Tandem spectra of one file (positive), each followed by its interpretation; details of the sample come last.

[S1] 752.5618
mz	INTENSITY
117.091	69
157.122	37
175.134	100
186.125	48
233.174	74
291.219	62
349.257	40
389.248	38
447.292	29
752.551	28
Fragments with one fitting formula: 157.122 C9H17O2+, 117.091 C6H13O2+. No confident formula. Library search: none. RT = 9.4 min

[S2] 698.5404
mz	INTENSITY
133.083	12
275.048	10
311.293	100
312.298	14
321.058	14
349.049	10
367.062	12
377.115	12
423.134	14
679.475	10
Likely formula C36H72O11 ([M+NH4]+, ion C36H76NO11+). Estimated probability 0.75. RT = 9.4 min.
Candidates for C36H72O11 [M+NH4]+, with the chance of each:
  CCCCCCCCCCCCCCCCCC(=O)OCCOCCOCCOCCOCCOCCOCCOCCOCCO (0.38)
  other (0.62)
Peaks:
  m/z 311.293 C20H39O2+

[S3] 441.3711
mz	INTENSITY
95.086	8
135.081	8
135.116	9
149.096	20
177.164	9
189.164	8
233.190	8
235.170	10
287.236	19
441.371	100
Likely 11-oxo-alpha-amyrin, CC1CCC2(C)CCC3(C)C(=CC(=O)C4C5(C)CCC(O)C(C)(C)C5CCC43C)C2C1C (C30H48O2, [M+H]+). Estimated probability 0.71. RT = 9.4 min.
Candidates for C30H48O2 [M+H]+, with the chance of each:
  11-oxo-alpha-amyrin, CC1CCC2(C)CCC3(C)C(=CC(=O)C4C5(C)CCC(O)C(C)(C)C5CCC43C)C2C1C (0.71)
  11-oxo-beta-amyrin, CC1(C)CCC2(C)CCC3(C)C(=CC(=O)C4C5(C)CCC(O)C(C)(C)C5CCC43C)C2C1 (0.16)
  other (0.13)
Peaks:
  m/z 441.371 C30H49O2+ (precursor)
  m/z 287.236 C20H31O+
  m/z 235.170 C15H23O2+
  m/z 233.190 C16H25O+
  m/z 189.164 C14H21+
  m/z 149.096 C10H13O+
  m/z 135.116 C10H15+
  m/z 135.081 C9H11O+
  m/z 95.086 C7H11+

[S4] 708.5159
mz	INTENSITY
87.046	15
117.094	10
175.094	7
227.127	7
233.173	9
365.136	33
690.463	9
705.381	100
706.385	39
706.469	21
Ion formula probably C37H75NO9P+. A better scan would help confirm this. Some main peaks are unassigned, so the spectrum may be mixed. RT = 9.4 min

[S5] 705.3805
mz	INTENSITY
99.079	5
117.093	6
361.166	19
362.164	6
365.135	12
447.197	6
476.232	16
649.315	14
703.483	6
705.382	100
Ion formula probably C36H58NaO12+. A better scan would help confirm this. RT = 9.5 min

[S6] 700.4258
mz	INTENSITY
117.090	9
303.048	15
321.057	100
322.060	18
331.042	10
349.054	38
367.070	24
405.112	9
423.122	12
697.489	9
Ion formula probably C36H62NO12+. A better scan would help confirm this. RT = 9.5 min

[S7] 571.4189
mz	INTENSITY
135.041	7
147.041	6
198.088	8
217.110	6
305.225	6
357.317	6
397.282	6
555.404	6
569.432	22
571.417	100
No confident formula. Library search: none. RT = 9.5 min

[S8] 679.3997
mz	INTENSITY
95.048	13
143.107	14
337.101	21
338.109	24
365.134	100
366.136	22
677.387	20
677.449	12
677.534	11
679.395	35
No confident formula. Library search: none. RT = 9.5 min

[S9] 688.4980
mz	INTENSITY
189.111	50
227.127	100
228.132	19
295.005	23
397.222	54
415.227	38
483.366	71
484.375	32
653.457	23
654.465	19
Ion formula probably C37H70NO10+. RT = 9.5 min.
Peaks:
  m/z 653.457 C37H65O9+
  m/z 483.366 C28H51O6+
  m/z 227.127 C12H19O4+
  m/z 189.111 C9H17O4+

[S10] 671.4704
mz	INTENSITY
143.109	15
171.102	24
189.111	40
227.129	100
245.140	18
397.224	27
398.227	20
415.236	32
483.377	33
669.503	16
The ion is C37H67O10+. A better scan would help confirm this. RT = 9.5 min

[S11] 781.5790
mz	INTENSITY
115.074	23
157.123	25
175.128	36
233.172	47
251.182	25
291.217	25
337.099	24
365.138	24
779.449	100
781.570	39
No confident formula. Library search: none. RT = 9.6 min

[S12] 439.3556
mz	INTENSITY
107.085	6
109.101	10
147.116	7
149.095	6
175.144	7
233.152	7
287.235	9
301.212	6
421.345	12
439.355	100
The ion is C30H47O2+. RT = 9.6 min

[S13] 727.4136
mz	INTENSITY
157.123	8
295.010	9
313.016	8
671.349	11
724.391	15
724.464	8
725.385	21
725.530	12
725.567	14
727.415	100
Precursor loses C4H8 to 671.349. Fragments with one fitting formula: 157.123 C9H17O2+. No confident formula. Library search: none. RT = 9.6 min

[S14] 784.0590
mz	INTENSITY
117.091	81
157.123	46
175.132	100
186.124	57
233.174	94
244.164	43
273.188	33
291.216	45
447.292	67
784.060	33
Fragments with one fitting formula: 117.091 C6H13O2+. No confident formula. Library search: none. RT = 9.7 min

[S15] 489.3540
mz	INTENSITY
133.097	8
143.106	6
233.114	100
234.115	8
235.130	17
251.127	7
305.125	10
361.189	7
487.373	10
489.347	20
Likely formula C28H50O5 ([M+Na]+, ion C28H50NaO5+). A better scan would help confirm this. Estimated probability 0.81. RT = 9.7 min.
Peaks:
  m/z 251.127 C14H19O4+
  m/z 235.130 C12H20NaO3+
  m/z 233.114 C12H18NaO3+
  m/z 143.106 C8H15O2+

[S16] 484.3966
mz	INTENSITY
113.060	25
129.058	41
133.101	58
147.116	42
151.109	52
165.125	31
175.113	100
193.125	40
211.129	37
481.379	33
Ion formula probably C28H54NO5+. A better scan would help confirm this. RT = 9.7 min

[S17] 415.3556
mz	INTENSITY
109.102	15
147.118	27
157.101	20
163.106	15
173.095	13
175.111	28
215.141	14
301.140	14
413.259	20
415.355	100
Ion formula probably C28H47O2+. RT = 9.8 min

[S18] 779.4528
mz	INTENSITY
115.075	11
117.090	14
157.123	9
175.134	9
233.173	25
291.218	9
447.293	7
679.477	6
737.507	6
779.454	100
Fragments with one fitting formula: 157.123 C9H17O2+. No confident formula. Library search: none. RT = 9.8 min

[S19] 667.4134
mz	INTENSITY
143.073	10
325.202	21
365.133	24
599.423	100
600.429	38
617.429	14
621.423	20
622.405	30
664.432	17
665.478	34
Ion formula probably C38H60NaO8+. A better scan would help confirm this. RT = 9.8 min

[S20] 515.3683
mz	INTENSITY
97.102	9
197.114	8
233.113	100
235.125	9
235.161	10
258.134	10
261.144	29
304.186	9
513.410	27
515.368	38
No confident formula. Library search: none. RT = 9.8 min

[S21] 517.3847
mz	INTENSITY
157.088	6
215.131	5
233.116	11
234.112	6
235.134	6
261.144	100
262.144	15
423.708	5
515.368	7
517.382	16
Ion formula probably C30H54NaO5+. A better scan would help confirm this. Estimated probability 0.71. RT = 9.8 min.
Peaks:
  m/z 517.382 C30H54NaO5+ (precursor)
  m/z 261.144 C14H22NaO3+
  m/z 233.116 C14H17O3+

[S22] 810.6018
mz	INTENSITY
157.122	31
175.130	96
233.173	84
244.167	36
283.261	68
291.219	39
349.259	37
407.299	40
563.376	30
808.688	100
Fragments with one fitting formula: 157.122 C9H17O2+. No confident formula. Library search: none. RT = 9.9 min

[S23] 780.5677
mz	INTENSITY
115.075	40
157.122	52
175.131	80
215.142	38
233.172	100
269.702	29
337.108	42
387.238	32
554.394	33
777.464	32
Fragments with one fitting formula: 157.122 C9H17O2+, 115.075 C6H11O2+. No confident formula. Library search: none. RT = 9.9 min

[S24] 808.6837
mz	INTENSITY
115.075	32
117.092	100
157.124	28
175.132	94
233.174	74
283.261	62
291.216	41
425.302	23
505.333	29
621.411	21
Ion formula probably C45H94NO10+. A better scan would help confirm this. RT = 9.9 min

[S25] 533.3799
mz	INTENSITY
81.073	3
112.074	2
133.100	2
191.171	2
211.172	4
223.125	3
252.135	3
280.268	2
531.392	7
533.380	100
Ion formula probably C30H54NaO6+. A better scan would help confirm this. RT = 9.9 min

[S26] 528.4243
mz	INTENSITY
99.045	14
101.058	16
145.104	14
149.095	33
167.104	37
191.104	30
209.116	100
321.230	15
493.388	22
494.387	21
Ion formula probably C30H58NO6+. Estimated probability 0.58. RT = 9.9 min.
Peaks:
  m/z 493.388 C30H53O5+
  m/z 209.116 C12H17O3+
  m/z 149.095 C10H13O+

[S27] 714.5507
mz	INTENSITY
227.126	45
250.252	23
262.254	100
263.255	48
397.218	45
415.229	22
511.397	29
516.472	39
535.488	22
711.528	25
The ion is C40H76NO9+. RT = 10.0 min

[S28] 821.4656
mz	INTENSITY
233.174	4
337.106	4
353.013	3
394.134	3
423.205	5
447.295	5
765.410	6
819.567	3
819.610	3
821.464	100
Ion formula probably C42H70NaO14+. A better scan would help confirm this. RT = 10.1 min

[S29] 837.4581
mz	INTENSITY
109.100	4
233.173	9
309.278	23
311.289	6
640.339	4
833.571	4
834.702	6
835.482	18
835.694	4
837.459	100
Ion formula probably C42H70NaO15+. RT = 10.1 min

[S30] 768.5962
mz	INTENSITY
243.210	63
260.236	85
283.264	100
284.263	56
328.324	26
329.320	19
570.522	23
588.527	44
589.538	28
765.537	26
Tentatively the lipid HexCer 38:3;O3 (C44H81NO9, [M+H]+). Estimated probability 0.58. RT = 10.1 min.
Peaks:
  m/z 589.538 C35H73O6+
  m/z 588.527 C42H68O+•
  m/z 570.522 C38H68NO2+
  m/z 329.320 C24H41+
  m/z 283.264 C18H35O2+
  m/z 260.236 C18H30N+
  m/z 243.210 C18H27+

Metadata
Organism: Homo sapiens
MS platform: maXis
Study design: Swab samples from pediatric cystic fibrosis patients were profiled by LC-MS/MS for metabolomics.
Clinical group: pediatric cystic fibrosis
Method: maXis LC-MS/MS
Title: Pediatric CF samples
